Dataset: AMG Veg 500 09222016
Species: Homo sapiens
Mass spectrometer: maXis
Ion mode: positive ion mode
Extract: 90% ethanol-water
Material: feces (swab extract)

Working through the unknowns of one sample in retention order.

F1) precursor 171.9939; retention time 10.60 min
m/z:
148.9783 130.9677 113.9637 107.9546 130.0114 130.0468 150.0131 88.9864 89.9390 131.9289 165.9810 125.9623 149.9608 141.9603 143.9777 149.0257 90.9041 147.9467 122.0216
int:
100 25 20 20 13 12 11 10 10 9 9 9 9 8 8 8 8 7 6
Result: Reads as inorganic or metal-containing ion. Estimated probability 0.65.

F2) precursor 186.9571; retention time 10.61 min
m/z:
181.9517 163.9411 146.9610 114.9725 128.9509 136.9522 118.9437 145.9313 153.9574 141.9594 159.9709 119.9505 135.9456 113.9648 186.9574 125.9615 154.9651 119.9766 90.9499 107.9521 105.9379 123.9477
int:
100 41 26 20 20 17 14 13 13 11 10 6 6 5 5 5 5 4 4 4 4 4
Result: Reads as inorganic or metal-containing ion. Estimated probability 0.80.

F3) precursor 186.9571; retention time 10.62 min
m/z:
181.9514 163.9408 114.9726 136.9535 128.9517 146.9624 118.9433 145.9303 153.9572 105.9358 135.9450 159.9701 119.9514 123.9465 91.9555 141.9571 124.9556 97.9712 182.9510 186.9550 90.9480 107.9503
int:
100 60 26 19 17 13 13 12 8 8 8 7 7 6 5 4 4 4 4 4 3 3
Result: Reads as inorganic or metal-containing ion. Estimated probability 0.80.

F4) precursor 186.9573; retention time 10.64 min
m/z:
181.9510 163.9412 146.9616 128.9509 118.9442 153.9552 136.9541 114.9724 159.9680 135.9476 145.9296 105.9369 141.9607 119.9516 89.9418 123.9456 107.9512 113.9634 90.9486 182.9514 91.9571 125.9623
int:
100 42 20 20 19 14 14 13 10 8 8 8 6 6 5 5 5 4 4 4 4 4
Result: Reads as inorganic or metal-containing ion. Estimated probability 0.80.

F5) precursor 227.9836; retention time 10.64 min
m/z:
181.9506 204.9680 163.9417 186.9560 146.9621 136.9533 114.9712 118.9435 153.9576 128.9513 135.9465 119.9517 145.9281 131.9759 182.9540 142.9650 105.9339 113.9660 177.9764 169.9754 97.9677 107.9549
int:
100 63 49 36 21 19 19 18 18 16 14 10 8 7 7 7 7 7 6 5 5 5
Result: Reads as inorganic or metal-containing ion. Estimated probability 0.80.

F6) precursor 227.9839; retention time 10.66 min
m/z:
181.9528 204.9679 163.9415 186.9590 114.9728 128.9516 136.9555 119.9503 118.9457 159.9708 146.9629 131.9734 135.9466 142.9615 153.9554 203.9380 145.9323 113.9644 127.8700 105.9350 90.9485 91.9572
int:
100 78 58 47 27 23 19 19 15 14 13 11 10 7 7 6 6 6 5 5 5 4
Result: Reads as inorganic or metal-containing ion. Estimated probability 0.80.

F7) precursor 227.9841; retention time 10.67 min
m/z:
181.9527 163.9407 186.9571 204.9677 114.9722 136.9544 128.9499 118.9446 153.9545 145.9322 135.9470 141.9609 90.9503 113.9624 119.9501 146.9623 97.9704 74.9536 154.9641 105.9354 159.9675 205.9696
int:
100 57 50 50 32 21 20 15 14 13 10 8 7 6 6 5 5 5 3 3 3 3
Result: Reads as inorganic or metal-containing ion. Estimated probability 0.80.

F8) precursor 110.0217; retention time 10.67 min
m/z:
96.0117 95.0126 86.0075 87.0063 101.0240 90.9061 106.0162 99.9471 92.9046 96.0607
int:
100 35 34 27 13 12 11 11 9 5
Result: Small ions: 95.0126 C5H3O2+.

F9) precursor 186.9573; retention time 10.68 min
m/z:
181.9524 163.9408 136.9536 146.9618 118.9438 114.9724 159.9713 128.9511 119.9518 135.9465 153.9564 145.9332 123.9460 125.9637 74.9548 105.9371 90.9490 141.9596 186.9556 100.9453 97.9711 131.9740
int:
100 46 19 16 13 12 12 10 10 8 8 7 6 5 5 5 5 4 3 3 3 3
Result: Reads as inorganic or metal-containing ion. Estimated probability 0.80.

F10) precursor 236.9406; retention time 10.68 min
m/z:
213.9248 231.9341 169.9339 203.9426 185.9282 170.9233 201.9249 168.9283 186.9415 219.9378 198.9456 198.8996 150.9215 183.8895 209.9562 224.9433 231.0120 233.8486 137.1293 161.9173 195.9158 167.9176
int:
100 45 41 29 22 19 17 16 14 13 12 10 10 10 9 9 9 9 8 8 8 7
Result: Reads as inorganic or metal-containing ion. Estimated probability 0.65.

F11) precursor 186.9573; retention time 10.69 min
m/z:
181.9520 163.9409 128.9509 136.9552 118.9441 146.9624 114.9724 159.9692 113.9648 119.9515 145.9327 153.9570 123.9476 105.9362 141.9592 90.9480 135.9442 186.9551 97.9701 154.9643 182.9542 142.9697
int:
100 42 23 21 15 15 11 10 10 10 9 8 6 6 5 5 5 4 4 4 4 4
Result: Reads as inorganic or metal-containing ion. Estimated probability 0.80.

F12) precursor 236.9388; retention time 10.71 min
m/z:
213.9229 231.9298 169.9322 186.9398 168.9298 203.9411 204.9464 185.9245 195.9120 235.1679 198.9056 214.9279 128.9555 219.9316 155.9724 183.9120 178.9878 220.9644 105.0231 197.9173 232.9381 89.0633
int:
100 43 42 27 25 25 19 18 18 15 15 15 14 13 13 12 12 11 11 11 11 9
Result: Reads as inorganic or metal-containing ion. Estimated probability 0.80.

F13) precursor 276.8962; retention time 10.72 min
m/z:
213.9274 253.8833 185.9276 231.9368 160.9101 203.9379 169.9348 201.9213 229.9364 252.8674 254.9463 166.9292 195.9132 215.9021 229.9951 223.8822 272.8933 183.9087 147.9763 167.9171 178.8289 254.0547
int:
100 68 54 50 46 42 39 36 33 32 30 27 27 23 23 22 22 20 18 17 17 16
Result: Reads as inorganic or metal-containing ion. Estimated probability 0.65.

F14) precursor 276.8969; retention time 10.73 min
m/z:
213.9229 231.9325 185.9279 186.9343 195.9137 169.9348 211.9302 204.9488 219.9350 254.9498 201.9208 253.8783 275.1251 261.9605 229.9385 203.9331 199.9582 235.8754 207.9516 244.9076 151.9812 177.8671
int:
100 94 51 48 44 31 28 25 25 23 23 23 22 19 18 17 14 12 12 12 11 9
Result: Reads as inorganic or metal-containing ion. Estimated probability 0.65.

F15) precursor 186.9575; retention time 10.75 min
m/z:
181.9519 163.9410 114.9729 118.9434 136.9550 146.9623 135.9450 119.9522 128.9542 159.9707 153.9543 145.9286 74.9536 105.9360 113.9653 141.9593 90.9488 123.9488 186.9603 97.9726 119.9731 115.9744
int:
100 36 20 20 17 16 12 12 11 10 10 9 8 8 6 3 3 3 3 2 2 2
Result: Reads as inorganic or metal-containing ion. Estimated probability 0.80.

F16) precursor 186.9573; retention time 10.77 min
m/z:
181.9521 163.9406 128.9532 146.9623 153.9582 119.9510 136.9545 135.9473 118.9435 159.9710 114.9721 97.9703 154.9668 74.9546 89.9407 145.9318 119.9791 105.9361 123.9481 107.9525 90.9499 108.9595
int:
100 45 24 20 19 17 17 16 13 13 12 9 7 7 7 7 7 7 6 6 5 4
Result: Reads as inorganic or metal-containing ion. Estimated probability 0.80.

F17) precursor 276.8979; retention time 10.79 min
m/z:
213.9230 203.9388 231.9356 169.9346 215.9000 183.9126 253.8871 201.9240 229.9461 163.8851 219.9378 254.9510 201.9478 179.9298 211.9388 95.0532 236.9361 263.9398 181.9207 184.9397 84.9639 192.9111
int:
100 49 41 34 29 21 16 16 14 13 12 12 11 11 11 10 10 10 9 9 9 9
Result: Reads as inorganic or metal-containing ion. Estimated probability 0.65.

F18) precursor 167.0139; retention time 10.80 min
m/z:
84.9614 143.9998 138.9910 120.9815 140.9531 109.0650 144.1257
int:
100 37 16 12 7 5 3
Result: Reads as inorganic or metal-containing ion. Estimated probability 0.80.

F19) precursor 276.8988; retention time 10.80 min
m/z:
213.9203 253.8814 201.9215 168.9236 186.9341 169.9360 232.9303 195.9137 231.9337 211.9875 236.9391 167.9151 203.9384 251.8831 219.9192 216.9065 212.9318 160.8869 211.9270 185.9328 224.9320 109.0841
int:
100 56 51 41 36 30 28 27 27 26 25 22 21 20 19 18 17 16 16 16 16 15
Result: Reads as inorganic or metal-containing ion. Estimated probability 0.65.

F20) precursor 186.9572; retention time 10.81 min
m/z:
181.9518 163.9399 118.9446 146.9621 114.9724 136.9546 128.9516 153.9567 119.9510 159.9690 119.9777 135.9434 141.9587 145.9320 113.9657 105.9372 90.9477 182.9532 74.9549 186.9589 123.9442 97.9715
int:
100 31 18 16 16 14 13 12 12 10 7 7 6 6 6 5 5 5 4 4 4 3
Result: Reads as inorganic or metal-containing ion. Estimated probability 0.80.

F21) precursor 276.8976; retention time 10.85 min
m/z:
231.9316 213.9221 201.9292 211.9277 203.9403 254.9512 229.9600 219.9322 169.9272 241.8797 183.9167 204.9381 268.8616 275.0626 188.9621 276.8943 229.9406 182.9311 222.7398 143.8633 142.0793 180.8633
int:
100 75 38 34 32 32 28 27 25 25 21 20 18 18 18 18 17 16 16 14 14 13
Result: Reads as inorganic or metal-containing ion. Estimated probability 0.65.

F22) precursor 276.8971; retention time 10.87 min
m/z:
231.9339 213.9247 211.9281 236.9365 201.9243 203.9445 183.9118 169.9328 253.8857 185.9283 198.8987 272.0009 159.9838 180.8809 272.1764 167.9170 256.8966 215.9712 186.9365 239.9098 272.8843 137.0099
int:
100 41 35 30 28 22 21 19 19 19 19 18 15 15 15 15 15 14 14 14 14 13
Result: Reads as inorganic or metal-containing ion. Estimated probability 0.65.
